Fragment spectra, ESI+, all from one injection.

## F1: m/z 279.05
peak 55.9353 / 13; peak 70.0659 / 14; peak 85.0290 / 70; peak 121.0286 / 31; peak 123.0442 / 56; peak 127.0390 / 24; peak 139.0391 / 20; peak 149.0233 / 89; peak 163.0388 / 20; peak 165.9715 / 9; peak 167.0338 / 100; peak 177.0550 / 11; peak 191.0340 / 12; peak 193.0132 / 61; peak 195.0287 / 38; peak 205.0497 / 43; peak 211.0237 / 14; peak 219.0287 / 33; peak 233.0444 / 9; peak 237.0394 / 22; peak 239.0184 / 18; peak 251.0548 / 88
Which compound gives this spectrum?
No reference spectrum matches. No confident formula. Fragments with one fitting formula: 139.0391 C7H7O3+, 127.0390 C6H7O3+, 123.0442 C7H7O2+, 85.0290 C4H5O2+, 70.0659 C4H8N+. Observed at 60 s.

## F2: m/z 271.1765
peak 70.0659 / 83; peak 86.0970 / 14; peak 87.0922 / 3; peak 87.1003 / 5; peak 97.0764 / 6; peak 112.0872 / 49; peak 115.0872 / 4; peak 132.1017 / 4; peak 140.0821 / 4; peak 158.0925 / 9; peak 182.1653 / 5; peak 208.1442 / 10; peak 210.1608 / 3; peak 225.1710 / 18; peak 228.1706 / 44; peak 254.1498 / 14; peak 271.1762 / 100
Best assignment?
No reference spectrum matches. No confident formula. Fragments with one fitting formula: 158.0925 C6H12N3O2+, 140.0821 C6H10N3O+, 112.0872 C5H10N3+, 97.0764 C5H9N2+, 86.0970 C5H12N+, 70.0659 C4H8N+. Observed at 60 s.

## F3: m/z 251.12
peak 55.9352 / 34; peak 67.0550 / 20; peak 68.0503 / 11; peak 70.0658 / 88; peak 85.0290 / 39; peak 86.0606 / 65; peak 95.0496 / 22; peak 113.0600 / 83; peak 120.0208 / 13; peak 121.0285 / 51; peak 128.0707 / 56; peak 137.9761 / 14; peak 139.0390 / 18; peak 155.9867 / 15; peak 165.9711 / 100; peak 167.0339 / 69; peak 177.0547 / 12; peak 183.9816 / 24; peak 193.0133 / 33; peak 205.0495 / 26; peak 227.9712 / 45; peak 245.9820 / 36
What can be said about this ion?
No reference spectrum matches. No confident formula. Fragments with one fitting formula: 95.0496 C6H7O+, 86.0606 C4H8NO+, 70.0658 C4H8N+, 68.0503 C4H6N+, 67.0550 C5H7+. Observed at 56 s.

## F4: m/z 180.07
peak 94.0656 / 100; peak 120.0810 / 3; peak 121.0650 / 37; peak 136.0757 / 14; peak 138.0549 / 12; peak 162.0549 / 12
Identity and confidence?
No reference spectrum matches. No confident formula. Observed at 61 s.

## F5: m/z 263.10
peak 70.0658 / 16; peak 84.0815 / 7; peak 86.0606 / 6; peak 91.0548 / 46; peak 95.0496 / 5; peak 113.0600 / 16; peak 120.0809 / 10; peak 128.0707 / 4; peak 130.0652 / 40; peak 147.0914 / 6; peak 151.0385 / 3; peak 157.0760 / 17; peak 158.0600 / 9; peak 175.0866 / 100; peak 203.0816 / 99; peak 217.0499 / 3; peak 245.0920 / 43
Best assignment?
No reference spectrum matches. No confident formula. Fragments with one fitting formula: 120.0809 C8H10N+, 113.0600 C6H9O2+, 91.0548 C7H7+, 86.0606 C4H8NO+, 84.0815 C5H10N+, 70.0658 C4H8N+. Observed at 61 s.

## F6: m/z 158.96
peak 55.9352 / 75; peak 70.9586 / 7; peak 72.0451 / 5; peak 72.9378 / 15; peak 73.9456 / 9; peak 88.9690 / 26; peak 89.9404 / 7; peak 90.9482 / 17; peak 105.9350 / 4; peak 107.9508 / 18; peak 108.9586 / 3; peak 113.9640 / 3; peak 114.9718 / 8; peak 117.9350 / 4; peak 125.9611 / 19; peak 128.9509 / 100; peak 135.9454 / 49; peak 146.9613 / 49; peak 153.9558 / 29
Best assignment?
Likely inorganic or metal-containing ion. Observed at 60 s.

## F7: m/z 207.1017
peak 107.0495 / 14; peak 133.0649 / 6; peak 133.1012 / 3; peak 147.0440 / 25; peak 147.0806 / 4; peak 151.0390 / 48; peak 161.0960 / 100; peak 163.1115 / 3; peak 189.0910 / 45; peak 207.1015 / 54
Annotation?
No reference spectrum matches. No confident formula. Fragments with one fitting formula: 133.0649 C9H9O+, 107.0495 C7H7O+. Observed at 55 s.

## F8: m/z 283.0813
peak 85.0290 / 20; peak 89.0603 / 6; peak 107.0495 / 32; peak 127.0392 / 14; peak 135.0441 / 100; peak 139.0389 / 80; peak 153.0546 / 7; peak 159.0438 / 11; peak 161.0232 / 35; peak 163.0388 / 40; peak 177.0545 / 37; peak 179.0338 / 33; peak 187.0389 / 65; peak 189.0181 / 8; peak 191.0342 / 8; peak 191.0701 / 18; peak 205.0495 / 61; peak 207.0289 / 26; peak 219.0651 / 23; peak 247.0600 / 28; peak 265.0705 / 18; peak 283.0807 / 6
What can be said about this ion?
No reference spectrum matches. No confident formula. Fragments with one fitting formula: 127.0392 C6H7O3+, 107.0495 C7H7O+, 89.0603 C4H9O2+, 85.0290 C4H5O2+. Observed at 62 s.

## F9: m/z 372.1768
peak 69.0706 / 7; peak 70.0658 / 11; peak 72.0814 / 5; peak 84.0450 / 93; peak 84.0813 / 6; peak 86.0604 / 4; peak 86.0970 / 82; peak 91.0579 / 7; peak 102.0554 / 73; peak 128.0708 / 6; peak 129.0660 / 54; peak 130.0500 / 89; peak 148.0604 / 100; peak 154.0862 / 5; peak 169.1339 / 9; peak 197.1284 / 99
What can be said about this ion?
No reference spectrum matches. No confident formula. Fragments with one fitting formula: 169.1339 C9H17N2O+, 130.0500 C5H8NO3+, 129.0660 C5H9N2O2+, 128.0708 C6H10NO2+, 102.0554 C4H8NO2+, 86.0970 C5H12N+, 84.0813 C5H10N+, 84.0450 C4H6NO+, 72.0814 C4H10N+, 70.0658 C4H8N+, 69.0706 C5H9+. Observed at 61 s.

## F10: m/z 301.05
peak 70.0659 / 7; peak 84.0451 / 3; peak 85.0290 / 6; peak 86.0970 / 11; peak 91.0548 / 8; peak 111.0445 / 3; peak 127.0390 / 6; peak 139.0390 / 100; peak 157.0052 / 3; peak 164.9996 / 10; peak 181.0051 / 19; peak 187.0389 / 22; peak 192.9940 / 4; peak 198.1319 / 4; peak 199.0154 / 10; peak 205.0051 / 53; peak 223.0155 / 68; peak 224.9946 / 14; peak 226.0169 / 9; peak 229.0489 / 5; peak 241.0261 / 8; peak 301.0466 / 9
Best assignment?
Reads as calcium adduct ion (CaC13H13N2O4+). Observed at 60 s.

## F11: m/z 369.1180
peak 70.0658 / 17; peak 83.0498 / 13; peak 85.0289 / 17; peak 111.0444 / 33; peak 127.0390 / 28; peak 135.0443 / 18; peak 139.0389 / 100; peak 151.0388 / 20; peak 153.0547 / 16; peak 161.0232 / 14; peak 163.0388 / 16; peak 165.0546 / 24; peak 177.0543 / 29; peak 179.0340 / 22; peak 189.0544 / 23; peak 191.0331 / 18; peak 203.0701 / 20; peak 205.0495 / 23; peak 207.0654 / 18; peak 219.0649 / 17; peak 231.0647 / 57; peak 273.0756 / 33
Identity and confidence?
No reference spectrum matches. No confident formula. Fragments with one fitting formula: 153.0547 C8H9O3+, 127.0390 C6H7O3+, 111.0444 C6H7O2+, 85.0289 C4H5O2+, 83.0498 C5H7O+, 70.0658 C4H8N+. Observed at 58 s.

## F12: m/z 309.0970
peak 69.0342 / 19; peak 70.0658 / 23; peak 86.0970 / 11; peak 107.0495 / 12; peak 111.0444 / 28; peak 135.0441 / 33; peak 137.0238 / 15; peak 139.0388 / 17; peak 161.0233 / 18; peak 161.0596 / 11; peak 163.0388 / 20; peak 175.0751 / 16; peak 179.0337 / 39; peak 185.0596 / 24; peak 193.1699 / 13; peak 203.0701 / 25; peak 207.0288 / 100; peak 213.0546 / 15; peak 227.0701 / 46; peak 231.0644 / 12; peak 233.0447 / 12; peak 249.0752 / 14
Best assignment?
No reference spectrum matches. No confident formula. Fragments with one fitting formula: 111.0444 C6H7O2+, 107.0495 C7H7O+, 86.0970 C5H12N+, 70.0658 C4H8N+, 69.0342 C4H5O+. Observed at 59 s.

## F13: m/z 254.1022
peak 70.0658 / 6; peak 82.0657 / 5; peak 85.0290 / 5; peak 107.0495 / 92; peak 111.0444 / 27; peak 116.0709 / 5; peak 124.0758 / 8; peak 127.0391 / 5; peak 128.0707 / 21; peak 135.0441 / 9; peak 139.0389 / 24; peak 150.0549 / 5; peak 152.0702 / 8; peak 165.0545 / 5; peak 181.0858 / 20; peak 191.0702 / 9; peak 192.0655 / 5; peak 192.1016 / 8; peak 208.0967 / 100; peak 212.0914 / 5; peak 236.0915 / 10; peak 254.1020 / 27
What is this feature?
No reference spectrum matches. No confident formula. Fragments with one fitting formula: 128.0707 C6H10NO2+, 124.0758 C7H10NO+, 111.0444 C6H7O2+, 107.0495 C7H7O+, 82.0657 C5H8N+, 70.0658 C4H8N+. Observed at 55 s.

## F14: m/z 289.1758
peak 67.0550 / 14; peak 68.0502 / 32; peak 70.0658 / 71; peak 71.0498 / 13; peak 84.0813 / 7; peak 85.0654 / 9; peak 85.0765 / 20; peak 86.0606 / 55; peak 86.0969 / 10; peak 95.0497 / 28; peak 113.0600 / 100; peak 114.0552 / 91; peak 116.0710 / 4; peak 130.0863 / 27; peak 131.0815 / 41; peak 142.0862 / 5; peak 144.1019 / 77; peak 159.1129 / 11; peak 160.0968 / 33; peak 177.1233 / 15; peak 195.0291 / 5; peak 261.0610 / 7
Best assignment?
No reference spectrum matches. No confident formula. Fragments with one fitting formula: 159.1129 C7H15N2O2+, 131.0815 C5H11N2O2+, 130.0863 C6H12NO2+, 114.0552 C5H8NO2+, 113.0600 C6H9O2+, 95.0497 C6H7O+, 86.0969 C5H12N+, 86.0606 C4H8NO+, 85.0765 C4H9N2+, 85.0654 C5H9O+, 84.0813 C5H10N+, 71.0498 C4H7O+, 70.0658 C4H8N+, 68.0502 C4H6N+, 67.0550 C5H7+. Observed at 60 s.

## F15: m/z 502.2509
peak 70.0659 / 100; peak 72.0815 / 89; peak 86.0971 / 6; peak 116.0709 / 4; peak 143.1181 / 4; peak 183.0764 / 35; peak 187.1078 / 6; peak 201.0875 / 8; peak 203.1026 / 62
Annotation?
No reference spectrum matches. No confident formula. Fragments with one fitting formula: 86.0971 C5H12N+, 72.0815 C4H10N+, 70.0659 C4H8N+. Observed at 61 s.

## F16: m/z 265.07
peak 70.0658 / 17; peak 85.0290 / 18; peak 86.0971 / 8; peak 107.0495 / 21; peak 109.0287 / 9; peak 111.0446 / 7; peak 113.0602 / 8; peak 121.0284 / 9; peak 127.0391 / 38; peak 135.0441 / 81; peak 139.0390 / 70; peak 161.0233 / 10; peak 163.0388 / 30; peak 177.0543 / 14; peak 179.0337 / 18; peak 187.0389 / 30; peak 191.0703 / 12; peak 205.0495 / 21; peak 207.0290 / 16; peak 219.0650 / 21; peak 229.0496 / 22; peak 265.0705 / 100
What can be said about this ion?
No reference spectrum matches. No confident formula. Fragments with one fitting formula: 127.0391 C6H7O3+, 113.0602 C6H9O2+, 111.0446 C6H7O2+, 109.0287 C6H5O2+, 107.0495 C7H7O+, 86.0971 C5H12N+, 85.0290 C4H5O2+, 70.0658 C4H8N+. Observed at 58 s.

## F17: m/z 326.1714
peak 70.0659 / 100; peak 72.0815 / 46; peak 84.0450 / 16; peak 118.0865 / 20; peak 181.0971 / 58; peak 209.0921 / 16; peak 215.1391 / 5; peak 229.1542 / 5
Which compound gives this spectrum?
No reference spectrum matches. No confident formula. Fragments with one fitting formula: 118.0865 C5H12NO2+, 84.0450 C4H6NO+, 72.0815 C4H10N+, 70.0659 C4H8N+. Observed at 61 s.

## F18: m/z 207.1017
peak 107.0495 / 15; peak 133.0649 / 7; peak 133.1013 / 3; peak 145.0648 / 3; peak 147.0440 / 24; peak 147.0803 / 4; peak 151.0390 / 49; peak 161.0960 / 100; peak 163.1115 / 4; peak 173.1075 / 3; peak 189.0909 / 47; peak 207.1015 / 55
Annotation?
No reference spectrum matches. No confident formula. Fragments with one fitting formula: 133.0649 C9H9O+, 107.0495 C7H7O+. Observed at 59 s.

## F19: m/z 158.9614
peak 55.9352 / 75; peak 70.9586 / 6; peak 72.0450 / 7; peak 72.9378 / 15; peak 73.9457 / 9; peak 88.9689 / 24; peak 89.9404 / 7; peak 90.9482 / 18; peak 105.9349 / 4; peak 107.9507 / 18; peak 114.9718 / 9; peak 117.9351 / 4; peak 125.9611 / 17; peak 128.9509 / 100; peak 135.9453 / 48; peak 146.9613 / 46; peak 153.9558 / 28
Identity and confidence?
Likely inorganic or metal-containing ion. Observed at 56 s.

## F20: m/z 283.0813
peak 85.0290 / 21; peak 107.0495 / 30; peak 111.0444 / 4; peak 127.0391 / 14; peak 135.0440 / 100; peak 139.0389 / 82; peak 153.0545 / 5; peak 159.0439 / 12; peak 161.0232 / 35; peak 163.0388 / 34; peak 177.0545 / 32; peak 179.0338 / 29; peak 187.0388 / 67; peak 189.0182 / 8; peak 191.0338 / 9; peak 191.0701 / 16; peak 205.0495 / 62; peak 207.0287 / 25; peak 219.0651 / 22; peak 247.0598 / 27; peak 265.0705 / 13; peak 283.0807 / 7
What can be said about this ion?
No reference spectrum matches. No confident formula. Fragments with one fitting formula: 127.0391 C6H7O3+, 107.0495 C7H7O+, 85.0290 C4H5O2+. Observed at 58 s.

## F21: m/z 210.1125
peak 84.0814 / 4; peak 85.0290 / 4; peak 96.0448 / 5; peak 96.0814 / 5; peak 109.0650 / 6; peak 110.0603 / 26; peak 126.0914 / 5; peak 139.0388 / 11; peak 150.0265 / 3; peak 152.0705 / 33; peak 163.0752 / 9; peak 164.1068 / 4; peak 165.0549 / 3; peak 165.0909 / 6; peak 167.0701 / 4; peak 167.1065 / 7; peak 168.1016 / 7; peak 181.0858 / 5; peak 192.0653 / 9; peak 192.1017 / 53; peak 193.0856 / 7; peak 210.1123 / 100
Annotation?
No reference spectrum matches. No confident formula. Fragments with one fitting formula: 126.0914 C7H12NO+, 110.0603 C6H8NO+, 109.0650 C7H9O+, 96.0814 C6H10N+, 96.0448 C5H6NO+, 85.0290 C4H5O2+, 84.0814 C5H10N+. Observed at 57 s.

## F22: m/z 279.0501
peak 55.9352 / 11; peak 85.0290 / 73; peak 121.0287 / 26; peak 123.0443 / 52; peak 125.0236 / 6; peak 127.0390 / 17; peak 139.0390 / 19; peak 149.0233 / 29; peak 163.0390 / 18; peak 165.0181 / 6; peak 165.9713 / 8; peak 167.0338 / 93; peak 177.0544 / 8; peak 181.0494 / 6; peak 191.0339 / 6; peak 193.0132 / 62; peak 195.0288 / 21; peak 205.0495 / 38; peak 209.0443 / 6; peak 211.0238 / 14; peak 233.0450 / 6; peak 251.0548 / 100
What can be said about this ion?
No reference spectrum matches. No confident formula. Fragments with one fitting formula: 127.0390 C6H7O3+, 125.0236 C6H5O3+, 123.0443 C7H7O2+, 85.0290 C4H5O2+. Observed at 57 s.

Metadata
Organism: Penicillium sp.
Instrument: Q-Exactive Plus
Preparation in this study: Q-Exactive Plus, data-dependent MS2, positive mode.
Sample: medium: potato dextrose broth, SPE-depleted; method: Q-Exactive Plus, ddMS2, positive mode
Dataset: Penicillium sp SPE DepletedMedia
Accession: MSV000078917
